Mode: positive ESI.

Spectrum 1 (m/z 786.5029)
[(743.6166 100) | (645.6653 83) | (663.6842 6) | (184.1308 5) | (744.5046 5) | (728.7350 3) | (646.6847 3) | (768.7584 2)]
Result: Tentative composition C43H74NNaO8P+. This scan alone may not settle the call. Much of the strong signal is not assigned to this ion. tR 3155 s.

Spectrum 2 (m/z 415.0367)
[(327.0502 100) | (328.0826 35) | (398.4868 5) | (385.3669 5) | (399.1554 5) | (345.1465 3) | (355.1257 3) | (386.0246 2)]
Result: Likely inorganic or metal-containing ion. This scan alone may not settle the call. tR 3292 s.

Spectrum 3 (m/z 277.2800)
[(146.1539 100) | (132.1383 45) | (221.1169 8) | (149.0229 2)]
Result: No formula scored well. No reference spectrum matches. tR 3221 s.

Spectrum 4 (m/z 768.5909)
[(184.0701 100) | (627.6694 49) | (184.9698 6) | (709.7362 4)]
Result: Tentative composition C44H83NO7P+. tR 3316 s.

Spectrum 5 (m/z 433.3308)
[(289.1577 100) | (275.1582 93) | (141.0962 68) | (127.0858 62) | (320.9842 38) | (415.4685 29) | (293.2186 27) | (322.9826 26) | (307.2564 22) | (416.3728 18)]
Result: Tentative composition C27H45O4+. Much of the strong signal is not assigned to this ion. tR 3161 s.

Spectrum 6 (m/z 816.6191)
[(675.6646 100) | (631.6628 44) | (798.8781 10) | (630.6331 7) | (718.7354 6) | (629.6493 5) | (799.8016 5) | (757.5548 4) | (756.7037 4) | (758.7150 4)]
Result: Tentatively the lipid SM 39:4;O4 (C44H83N2O8P, [M+NH4]+). This scan alone may not settle the call. tR 3197 s.

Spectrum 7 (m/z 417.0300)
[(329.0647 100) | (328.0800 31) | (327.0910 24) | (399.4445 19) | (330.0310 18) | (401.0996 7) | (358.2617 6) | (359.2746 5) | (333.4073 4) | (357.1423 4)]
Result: Likely inorganic or metal-containing ion. This scan alone may not settle the call. tR 3295 s.

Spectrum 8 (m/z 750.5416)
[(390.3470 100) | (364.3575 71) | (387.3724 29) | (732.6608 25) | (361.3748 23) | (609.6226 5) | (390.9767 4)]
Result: The ion is C43H77NO7P+. This scan alone may not settle the call. tR 3328 s.
Peak assignments: 364.3575 = C24H46NO+

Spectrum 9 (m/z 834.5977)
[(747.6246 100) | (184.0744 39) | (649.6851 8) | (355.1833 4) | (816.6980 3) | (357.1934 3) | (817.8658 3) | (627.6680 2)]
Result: Tentative composition C48H85NO8P+. Much of the strong signal is not assigned to this ion. tR 3241 s.

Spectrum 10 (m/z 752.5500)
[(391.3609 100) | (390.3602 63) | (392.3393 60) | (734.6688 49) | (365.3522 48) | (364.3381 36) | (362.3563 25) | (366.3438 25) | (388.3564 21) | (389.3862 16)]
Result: Tentative composition C43H77NO7P+. What was isolated is the M+2 isotope of that ion. tR 3330 s.

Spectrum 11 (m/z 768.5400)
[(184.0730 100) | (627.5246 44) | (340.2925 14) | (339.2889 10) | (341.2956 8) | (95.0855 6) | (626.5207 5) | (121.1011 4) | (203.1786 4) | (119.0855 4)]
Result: Precursor loses C2H8NO4P to 627.5246. Small ions: 95.0855 C7H11+. No formula scored well. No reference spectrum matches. tR 3219 s.

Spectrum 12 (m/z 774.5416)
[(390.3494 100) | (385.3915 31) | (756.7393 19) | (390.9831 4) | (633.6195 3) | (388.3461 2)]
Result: The ion is C45H77NO7P+. This scan alone may not settle the call. tR 3281 s.

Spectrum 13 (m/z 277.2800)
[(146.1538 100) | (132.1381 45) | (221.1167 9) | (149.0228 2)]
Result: No formula scored well. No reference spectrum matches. tR 3289 s.

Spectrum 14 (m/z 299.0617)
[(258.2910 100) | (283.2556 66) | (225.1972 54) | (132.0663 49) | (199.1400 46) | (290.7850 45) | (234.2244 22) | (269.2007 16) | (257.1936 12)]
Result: Tentative composition C12H16N2O3PS+. tR 3295 s.

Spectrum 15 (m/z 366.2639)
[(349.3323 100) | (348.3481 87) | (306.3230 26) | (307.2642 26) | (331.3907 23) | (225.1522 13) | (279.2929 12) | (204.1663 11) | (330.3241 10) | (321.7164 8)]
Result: Tentative composition C21H36NO4+. Much of the strong signal is not assigned to this ion. tR 3251 s.

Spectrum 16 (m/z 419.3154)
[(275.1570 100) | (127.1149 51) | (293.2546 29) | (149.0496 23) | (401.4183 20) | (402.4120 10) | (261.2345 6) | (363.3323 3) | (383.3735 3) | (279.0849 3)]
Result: Tentative composition C26H43O4+. Much of the strong signal is not assigned to this ion. tR 3258 s.

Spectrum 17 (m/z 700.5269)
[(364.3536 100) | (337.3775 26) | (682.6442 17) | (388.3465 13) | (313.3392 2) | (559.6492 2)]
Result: The ion is C39H75NO7P+. This scan alone may not settle the call. Much of the strong signal is not assigned to this ion. tR 3330 s.

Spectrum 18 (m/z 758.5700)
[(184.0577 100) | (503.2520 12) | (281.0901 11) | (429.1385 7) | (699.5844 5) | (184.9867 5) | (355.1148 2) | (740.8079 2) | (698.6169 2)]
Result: Tentative composition C42H81NO8P+. tR 3156 s.

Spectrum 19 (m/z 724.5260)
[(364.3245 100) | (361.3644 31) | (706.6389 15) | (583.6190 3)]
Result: The ion is C41H75NO7P+. This scan alone may not settle the call. tR 3298 s.

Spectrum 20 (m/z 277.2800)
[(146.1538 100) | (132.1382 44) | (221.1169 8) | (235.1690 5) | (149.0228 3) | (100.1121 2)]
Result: No formula scored well. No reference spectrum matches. tR 3145 s.

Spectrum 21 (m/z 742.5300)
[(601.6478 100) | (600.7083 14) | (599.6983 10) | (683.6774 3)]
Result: Tentative composition C41H75NO8P+. What was isolated is the M+2 isotope of that ion. tR 3189 s.

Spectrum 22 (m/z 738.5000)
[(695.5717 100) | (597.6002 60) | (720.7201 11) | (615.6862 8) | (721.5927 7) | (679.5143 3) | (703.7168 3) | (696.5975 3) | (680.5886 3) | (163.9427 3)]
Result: The ion is C39H74NNaO8P+. This scan alone may not settle the call. Much of the strong signal is not assigned to this ion. tR 3225 s.

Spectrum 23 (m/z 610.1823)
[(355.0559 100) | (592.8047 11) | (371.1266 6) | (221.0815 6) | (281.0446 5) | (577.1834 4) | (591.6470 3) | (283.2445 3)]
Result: Likely siloxane background ion. This scan alone may not settle the call. tR 3243 s.

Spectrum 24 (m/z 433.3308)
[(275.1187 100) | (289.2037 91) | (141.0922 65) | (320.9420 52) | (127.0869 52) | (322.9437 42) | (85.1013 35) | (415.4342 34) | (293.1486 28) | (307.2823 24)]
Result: Small ions: 127.0869 C6H11N2O+, 85.1013 C6H13+. No formula scored well. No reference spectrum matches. tR 3231 s.

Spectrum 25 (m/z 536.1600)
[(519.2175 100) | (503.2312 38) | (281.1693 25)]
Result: Likely siloxane background ion. This scan alone may not settle the call. tR 3286 s.

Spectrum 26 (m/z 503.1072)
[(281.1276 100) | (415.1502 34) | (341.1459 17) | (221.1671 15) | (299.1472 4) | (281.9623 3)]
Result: Likely siloxane background ion. This scan alone may not settle the call. tR 3292 s.

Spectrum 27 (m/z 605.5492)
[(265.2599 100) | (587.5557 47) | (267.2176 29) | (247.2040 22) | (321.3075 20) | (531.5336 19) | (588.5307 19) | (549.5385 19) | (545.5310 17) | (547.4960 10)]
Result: The ion is C39H73O4+. This scan alone may not settle the call. tR 3237 s.

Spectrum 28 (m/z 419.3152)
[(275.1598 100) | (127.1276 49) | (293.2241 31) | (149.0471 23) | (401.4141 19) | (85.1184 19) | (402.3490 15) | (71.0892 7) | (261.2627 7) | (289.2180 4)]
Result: Tentative composition C26H43O4+. Much of the strong signal is not assigned to this ion. tR 3193 s.

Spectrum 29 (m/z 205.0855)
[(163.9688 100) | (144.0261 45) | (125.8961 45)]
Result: Tentative composition C12H13O3+. tR 3274 s.

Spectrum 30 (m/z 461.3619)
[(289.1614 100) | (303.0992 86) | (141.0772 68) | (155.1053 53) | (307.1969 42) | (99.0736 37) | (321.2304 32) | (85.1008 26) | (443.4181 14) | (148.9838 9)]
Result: Small ions: 85.1008 C6H13+. No formula scored well. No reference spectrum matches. tR 3210 s.

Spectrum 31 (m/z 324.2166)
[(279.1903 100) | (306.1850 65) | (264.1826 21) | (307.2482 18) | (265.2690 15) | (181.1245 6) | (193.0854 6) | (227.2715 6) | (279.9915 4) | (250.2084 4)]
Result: Tentative composition C18H30NO4+. tR 3273 s.

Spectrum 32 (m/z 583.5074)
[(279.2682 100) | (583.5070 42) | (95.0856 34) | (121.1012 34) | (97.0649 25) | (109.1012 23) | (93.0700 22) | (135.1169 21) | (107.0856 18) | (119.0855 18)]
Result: Tentative composition C39H67O3+. tR 3309 s.
Peak assignments: 583.5070 = C39H67O3+ (precursor); 279.2682 = C19H35O+; 135.1169 = C10H15+; 121.1012 = C9H13+; 119.0855 = C9H11+; 109.1012 = C8H13+; 107.0856 = C8H11+; 97.0649 = C6H9O+; 95.0856 = C7H11+; 93.0700 = C7H9+

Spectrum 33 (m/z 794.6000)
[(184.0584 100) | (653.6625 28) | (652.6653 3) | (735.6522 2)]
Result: Tentative composition C46H85NO7P+. tR 3344 s.

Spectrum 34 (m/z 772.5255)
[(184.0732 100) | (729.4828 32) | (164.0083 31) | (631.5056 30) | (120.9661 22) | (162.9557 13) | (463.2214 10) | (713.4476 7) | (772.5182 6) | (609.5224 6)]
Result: Tentative composition C43H76NNaO7P+. Likely class: Glycerophospholipids. tR 3331 s.
Peak assignments: 772.5182 = C43H76NNaO7P+ (precursor); 729.4828 = C41H71NaO7P+ (loss of C2H5N); 713.4476 = C40H67NaO7P+ (loss of C3H9N); 631.5056 = C41H68NaO3+; 164.0083 = C2H8NNaO4P+

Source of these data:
Organism: Mus musculus; MERS coronavirus
Mass spectrometer: LTQ Orbitrap Velos
Preparation in this study: MPLEx chloroform/methanol extraction of lung homogenate; lipid (organic) phase analysed by LC-MS/MS on an LTQ Orbitrap Velos, positive mode, HSS T3 column.
Study design: Lipidomics of lungs from hDPP4 transgenic mice infected with mouse-adapted icMERS-CoV at two doses, compared with mock-infected controls, sampled on days 2, 4 and 7. The study is part of a multi-omics compendium of host responses to viral infection.
Material: lung
Time: day 7
Strain: C57BL/6J-hDPP4
Treatment: icMERS-CoV MA1 infection, 5x10^4 pfu
Dose: 5x10^4 pfu
Method: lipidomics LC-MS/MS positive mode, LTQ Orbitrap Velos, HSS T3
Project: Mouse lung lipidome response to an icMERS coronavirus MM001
